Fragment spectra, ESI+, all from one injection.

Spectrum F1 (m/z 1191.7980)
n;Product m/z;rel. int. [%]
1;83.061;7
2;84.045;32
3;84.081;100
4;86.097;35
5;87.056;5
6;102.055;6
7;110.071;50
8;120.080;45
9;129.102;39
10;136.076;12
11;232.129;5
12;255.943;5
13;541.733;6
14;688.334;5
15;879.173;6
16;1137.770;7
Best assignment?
By mass alone: 120.080 C8H10N+, 102.055 C4H8NO2+, 86.097 C5H12N+, 84.081 C5H10N+, 84.045 C4H6NO+, 83.061 C4H7N2+. Commonly read as 120.080 (phenylalanine immonium), 86.097 (leucine or isoleucine immonium), 84.081 (lysine or pipecolate immonium), though other structures fit. No formula scored well. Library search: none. It comes off at 374 s.

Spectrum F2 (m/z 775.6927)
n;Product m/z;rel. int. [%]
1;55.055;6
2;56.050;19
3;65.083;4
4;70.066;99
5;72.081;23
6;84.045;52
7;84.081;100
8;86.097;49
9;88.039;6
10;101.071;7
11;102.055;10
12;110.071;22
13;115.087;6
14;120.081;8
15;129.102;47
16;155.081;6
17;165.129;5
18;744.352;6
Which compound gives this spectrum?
By mass alone: 120.081 C8H10N+, 115.087 C5H11N2O+, 102.055 C4H8NO2+, 101.071 C4H9N2O+, 88.039 C3H6NO2+, 86.097 C5H12N+, 84.081 C5H10N+, 84.045 C4H6NO+, 72.081 C4H10N+, 70.066 C4H8N+, 56.050 C3H6N+, 55.055 C4H7+. Commonly read as 86.097 (leucine or isoleucine immonium), 84.081 (lysine or pipecolate immonium), 84.045 (glutamate or glutamine fragment), though other structures fit. No formula scored well. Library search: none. It comes off at 374 s.

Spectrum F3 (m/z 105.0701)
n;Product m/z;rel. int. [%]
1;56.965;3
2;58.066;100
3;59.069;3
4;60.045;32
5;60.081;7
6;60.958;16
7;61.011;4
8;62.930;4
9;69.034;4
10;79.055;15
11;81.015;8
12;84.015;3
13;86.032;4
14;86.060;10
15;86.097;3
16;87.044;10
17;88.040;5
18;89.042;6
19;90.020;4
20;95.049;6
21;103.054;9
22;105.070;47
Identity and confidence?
Best ion formula, uncertain: C8H9+. Possibly formed in the source. Some main peaks are unassigned, so the spectrum may be mixed. It comes off at 377 s.

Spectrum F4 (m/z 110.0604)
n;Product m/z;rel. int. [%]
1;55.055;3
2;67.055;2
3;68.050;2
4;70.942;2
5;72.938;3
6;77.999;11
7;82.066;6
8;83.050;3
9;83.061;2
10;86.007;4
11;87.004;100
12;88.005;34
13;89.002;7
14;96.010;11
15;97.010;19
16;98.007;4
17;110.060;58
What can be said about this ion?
The ion is C6H8NO+. This scan alone may not settle the call. Some main peaks are unassigned, so the spectrum may be mixed. It comes off at 395 s.

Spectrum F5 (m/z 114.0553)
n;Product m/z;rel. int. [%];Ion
1;59.050;11;C3H7O+
2;67.055;3;
3;68.050;11;C4H6N+
4;69.034;7;C4H5O+
5;69.070;8;
6;70.029;38;C3H4NO+
7;70.066;68;C4H8N+
8;72.045;3;
9;72.938;100;
10;74.938;5;
11;79.055;4;
12;86.060;4;
13;86.072;6;
14;87.044;16;C4H7O2+
15;89.002;8;
16;90.948;19;
17;95.024;4;
18;96.008;22;
19;98.008;3;
20;112.051;3;
21;112.076;5;
22;114.055;19;precursor
Identity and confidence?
Ion C5H8NO2+, likely [M+H]+ of C5H7NO2; structure open. It comes off at 397 s.

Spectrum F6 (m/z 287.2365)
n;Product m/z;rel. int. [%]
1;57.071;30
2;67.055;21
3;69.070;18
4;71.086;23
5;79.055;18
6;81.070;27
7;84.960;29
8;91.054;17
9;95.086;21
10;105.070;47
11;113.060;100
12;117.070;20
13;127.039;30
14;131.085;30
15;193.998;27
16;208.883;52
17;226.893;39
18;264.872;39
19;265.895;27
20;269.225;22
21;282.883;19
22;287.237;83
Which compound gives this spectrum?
The ion is C20H31O+. This scan alone may not settle the call. It comes off at 405 s.

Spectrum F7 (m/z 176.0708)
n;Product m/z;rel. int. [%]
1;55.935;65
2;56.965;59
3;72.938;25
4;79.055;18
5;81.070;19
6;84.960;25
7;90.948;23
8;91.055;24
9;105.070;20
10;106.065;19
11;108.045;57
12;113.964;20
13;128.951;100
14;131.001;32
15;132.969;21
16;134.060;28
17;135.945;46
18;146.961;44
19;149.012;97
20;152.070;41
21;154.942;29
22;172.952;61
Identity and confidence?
Best ion formula, uncertain: C10H10NO2+. The call may need more than this one scan. Some main peaks are unassigned, so the spectrum may be mixed. It comes off at 411 s.

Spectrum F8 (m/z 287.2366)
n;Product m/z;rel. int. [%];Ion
1;55.055;17;C4H7+
2;57.071;43;C4H9+
3;67.055;25;C5H7+
4;69.034;17;C4H5O+
5;69.070;17;C5H9+
6;71.086;18;C5H11+
7;81.070;24;C6H9+
8;84.960;22;
9;91.055;20;C7H7+
10;95.086;18;C7H11+
11;105.070;52;C8H9+
12;107.085;17;C8H11+
13;113.060;100;
14;117.070;20;C9H9+
15;119.086;16;C9H11+
16;127.039;34;
17;131.086;28;C10H11+
18;157.101;19;C12H13+
19;171.117;19;C13H15+
20;226.893;16;
21;269.225;25;
22;287.237;87;precursor
Annotation?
The ion is C20H31O+. It comes off at 428 s.

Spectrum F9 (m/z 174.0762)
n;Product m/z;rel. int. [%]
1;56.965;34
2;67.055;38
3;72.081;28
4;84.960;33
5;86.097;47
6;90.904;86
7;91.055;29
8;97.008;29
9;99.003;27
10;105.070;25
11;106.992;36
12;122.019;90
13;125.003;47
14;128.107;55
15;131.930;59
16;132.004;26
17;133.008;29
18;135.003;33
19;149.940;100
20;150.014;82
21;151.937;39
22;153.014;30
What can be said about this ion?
Best ion formula, uncertain: C7H12NO4+. The call may need more than this one scan. Some main peaks are unassigned, so the spectrum may be mixed. It comes off at 437 s.

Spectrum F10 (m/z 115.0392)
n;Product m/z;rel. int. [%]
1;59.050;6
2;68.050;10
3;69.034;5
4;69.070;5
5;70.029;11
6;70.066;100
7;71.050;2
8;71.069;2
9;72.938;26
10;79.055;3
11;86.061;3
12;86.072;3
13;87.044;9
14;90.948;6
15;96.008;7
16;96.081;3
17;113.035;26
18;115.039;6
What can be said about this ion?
By mass alone: 87.044 C4H7O2+, 70.029 C3H4NO+, 69.034 C4H5O+, 59.050 C3H7O+. No formula scored well. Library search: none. It comes off at 450 s.

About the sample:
Source: Mus musculus
Instrument: Q Exactive Plus
Strain: C3H/HeJ
Material: oesophagus
Method: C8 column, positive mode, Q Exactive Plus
Treatment: infected, carnitine
Time: 17 days after infection
Health: acute Chagas disease
Study: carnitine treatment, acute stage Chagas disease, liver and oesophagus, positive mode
